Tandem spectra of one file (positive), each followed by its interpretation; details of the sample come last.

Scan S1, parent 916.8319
263.237;4 599.501;60 601.517;100 [C39H69O4+] 603.528;3 881.758;10 916.829;20 [C58H110NO6+ (precursor)]
Best ion formula, uncertain: C58H110NO6+. It comes off at 616 s.

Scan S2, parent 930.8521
102.128;3 313.251;3 337.273;6 [C21H37O3+] 339.289;7 [C21H39O3+] 575.503;100 [C37H67O4+] 577.515;4 [C37H69O4+] 599.506;4 601.517;77 [C39H69O4+]
603.531;3 623.502;27 625.518;36 649.519;26 651.535;10 905.756;12 922.783;19
Best ion formula, uncertain: C59H112NO6+. Confidence 0.69. It comes off at 616 s.

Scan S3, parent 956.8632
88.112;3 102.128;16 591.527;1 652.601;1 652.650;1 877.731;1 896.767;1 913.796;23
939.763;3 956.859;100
Best ion formula, uncertain: C61H114NO6+. This scan alone may not settle the call. It comes off at 619 s.

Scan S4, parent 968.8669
88.113;19 577.515;1 [C37H69O4+] 910.784;2 [C58H104NO6+] 939.812;18 968.864;100 [C62H114NO6+ (precursor)]
Best ion formula, uncertain: C62H114NO6+. This scan alone may not settle the call. Confidence 0.77. It comes off at 621 s.

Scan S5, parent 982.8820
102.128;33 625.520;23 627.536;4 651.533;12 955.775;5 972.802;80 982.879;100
Best ion formula, uncertain: C63H116NO6+. It comes off at 622 s.

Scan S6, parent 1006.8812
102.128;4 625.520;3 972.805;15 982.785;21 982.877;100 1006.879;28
Best ion formula, uncertain: C65H116NO6+. It comes off at 622 s.

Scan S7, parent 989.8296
339.290;6 [C21H39O3+] 601.517;15 603.532;19 625.519;18 627.533;34 647.501;4 649.517;12 651.534;4
929.711;6 931.771;10 [C61H103O6+] 948.801;100 [C61H106NO6+] 989.833;6 [C63H109N2O6+ (precursor)]
Best ion formula, uncertain: C63H109N2O6+. This ion alone may not settle the call. Confidence 0.71. It comes off at 625 s.

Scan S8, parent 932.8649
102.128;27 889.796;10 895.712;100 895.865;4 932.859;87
Best ion formula, uncertain: C59H114NO6+. This scan alone may not settle the call. It comes off at 626 s.

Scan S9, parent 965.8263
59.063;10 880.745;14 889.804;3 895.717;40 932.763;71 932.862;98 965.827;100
Best ion formula, uncertain: C61H109N2O6+. This ion alone may not settle the call. Much of the strong signal is not assigned to this ion. It comes off at 626 s.

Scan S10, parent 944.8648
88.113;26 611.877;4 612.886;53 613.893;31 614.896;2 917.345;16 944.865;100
Composition C60H114NO6+; not identified further. This scan alone may not settle the call. It comes off at 629 s.

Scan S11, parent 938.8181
563.508;3 591.535;10 [C38H71O4+] 617.552;11 [C40H73O4+] 639.534;4 862.786;5 [C54H104NO6+] 906.760;100 [C59H102O6+•] 921.789;5 [C60H105O6+] 938.818;72 [C60H108NO6+ (precursor)]
Best ion formula, uncertain: C60H108NO6+. It comes off at 634 s.

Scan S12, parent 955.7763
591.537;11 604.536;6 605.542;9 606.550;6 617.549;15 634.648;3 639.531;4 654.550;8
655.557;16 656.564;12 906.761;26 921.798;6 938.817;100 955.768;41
Best ion formula, uncertain: C63H103O6+. It comes off at 634 s.

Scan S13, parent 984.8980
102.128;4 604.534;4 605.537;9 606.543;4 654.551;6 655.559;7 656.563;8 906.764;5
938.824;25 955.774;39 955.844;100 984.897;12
Best ion formula, uncertain: C63H118NO6+. Much of the strong signal is not assigned to this ion. It comes off at 635 s.

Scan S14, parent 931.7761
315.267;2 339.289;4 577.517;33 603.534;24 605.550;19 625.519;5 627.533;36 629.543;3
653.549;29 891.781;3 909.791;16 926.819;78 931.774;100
Best ion formula, uncertain: C59H104NaO6+. Likely class: Glycerolipids. Confidence 0.67. It comes off at 637 s.

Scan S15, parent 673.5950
133.102;1 [C10H13+] 147.117;2 [C11H15+] 149.132;2 [C11H17+] 161.133;2 [C12H17+] 163.143;1 175.149;1 [C13H19+] 219.211;2 [C16H27+] 257.230;1
305.247;3 [C20H33O2+] 369.352;31 [C27H45+] 371.295;1 [C25H39O2+] 371.359;21 385.312;5 [C26H41O2+] 397.311;2 [C27H41O2+] 411.323;2 [C28H43O2+] 549.469;1 [C38H61O2+]
561.460;1 673.593;100 [C47H77O2+ (precursor)]
Likely the lipid CE 20:4 (C47H76O2, [M+H]+). Confidence 0.90. It comes off at 638 s.

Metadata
Organism or sample type: Mus musculus
Time: 10 months
Material: plasma
Treatment: maternal control diet plus BPA
Data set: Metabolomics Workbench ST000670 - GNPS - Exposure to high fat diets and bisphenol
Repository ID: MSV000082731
